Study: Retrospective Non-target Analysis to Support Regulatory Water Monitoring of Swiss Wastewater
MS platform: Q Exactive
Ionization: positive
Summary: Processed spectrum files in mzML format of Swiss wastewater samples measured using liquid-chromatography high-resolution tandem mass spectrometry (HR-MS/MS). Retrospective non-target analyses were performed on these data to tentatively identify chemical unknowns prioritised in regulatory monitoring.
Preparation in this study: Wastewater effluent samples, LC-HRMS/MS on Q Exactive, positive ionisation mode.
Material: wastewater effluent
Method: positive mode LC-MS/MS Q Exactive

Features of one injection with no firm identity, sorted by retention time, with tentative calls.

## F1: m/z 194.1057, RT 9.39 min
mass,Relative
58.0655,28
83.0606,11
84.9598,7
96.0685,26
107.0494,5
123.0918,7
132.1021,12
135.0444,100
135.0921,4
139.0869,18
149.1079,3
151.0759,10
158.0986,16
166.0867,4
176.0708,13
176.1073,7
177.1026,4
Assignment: Fragments with one fitting formula: 151.0759 C9H11O2+, 139.0869 C7H11N2O+, 123.0918 C7H11N2+, 83.0606 C4H7N2+, 58.0655 C3H8N+.

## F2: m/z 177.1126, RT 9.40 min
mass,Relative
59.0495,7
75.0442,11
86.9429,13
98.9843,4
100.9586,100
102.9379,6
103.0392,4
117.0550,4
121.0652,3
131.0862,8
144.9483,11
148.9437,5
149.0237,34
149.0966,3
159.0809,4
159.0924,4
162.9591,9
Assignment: Best ion formula, uncertain: C8H17O4+. This spectrum alone may not be enough to confirm it. Some main peaks are unassigned, so the spectrum may be mixed.

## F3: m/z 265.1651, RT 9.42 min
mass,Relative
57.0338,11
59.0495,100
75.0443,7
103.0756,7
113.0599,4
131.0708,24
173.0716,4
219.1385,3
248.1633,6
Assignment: Fragments: 131.0708 C6H11O3+, 103.0756 C5H11O2+, 75.0443 C3H7O2+, 59.0495 C3H7O+, 57.0338 C3H5O+. Ion C12H25O6+, likely [M+H]+ of C12H24O6; structure open.

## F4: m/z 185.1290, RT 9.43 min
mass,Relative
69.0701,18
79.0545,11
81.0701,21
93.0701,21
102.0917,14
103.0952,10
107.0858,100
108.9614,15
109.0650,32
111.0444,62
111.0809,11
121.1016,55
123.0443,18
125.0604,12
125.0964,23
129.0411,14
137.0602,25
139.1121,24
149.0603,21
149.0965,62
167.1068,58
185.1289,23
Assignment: Best ion formula, uncertain: C9H17N2O2+. This scan alone may not settle the call.

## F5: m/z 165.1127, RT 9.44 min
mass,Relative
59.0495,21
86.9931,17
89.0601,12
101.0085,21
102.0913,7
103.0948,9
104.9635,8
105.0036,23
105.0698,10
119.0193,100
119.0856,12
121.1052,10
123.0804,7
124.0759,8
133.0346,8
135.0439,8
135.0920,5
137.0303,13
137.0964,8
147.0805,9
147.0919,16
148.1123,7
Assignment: Fragments with one fitting formula: 135.0920 C8H11N2+, 102.0913 C5H12NO+, 89.0601 C4H9O2+, 59.0495 C3H7O+.

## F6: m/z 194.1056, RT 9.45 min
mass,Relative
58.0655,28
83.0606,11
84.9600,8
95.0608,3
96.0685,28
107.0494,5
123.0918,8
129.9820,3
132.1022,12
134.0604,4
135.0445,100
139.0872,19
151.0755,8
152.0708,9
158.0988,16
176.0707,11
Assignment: Fragments with one fitting formula: 152.0708 C8H10NO2+, 139.0872 C7H11N2O+, 123.0918 C7H11N2+, 83.0606 C4H7N2+, 58.0655 C3H8N+.

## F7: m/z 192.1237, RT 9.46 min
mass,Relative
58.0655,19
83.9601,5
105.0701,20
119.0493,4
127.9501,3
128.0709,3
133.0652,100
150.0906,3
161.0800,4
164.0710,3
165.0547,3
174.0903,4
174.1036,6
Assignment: Best ion formula, uncertain: C8H18NO4+. This spectrum alone may not be enough to confirm it.

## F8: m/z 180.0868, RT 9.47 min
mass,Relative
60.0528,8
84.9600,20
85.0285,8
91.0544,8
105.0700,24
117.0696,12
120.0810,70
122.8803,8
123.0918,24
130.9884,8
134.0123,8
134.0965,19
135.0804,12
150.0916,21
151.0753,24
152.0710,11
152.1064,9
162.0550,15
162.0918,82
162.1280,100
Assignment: Not annotated.

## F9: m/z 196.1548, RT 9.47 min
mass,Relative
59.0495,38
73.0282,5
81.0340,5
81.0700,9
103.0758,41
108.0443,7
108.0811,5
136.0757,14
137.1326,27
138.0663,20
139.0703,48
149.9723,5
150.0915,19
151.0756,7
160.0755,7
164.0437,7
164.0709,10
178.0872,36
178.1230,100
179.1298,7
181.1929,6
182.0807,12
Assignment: Main product ions: 103.0758 C5H11O2+, 81.0700 C6H9+, 73.0282 C3H5O2+, 59.0495 C3H7O+. Composition C8H22NO4+; not identified further.

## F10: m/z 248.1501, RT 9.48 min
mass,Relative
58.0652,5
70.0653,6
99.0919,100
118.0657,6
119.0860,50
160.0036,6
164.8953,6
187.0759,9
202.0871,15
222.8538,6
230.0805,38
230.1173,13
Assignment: Best ion formula, uncertain: C11H22NO5+. This spectrum alone may not be enough to confirm it. Some main peaks are unassigned, so the spectrum may be mixed.

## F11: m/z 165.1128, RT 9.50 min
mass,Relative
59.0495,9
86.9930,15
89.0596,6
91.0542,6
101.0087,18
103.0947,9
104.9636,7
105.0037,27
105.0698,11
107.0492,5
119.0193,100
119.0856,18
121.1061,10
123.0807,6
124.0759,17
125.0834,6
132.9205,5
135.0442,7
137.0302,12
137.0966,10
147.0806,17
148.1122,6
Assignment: Best ion formula, uncertain: C7H17O4+. This scan alone may not settle the call. Some main peaks are unassigned, so the spectrum may be mixed.

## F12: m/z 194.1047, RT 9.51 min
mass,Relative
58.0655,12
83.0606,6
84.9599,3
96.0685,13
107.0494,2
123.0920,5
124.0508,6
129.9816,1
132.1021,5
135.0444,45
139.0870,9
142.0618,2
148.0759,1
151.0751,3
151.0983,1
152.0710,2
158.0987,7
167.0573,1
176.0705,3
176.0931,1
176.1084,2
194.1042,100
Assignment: Best ion formula, uncertain: C8H12N5O+. This scan alone may not settle the call.

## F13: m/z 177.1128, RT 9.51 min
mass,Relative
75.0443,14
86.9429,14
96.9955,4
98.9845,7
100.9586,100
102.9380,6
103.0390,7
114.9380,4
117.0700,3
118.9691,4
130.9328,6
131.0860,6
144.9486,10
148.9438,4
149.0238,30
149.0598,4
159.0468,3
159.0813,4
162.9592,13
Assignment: Best ion formula, uncertain: C8H17O4+. This spectrum alone may not be enough to confirm it. Some main peaks are unassigned, so the spectrum may be mixed.

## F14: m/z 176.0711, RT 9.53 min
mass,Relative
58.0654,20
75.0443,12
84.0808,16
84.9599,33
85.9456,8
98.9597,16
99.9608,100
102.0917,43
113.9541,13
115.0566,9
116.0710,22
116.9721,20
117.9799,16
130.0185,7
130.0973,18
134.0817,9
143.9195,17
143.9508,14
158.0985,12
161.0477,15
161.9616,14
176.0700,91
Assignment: Best ion formula, uncertain: C10H10NO2+. This spectrum alone may not be enough to confirm it.

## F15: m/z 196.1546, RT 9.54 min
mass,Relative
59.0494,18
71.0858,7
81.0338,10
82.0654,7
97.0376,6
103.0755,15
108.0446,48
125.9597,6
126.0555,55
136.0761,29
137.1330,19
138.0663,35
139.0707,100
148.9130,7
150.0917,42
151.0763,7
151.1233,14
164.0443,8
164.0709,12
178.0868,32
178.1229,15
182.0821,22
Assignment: Composition C8H22NO4+; not identified further. This scan alone may not settle the call.
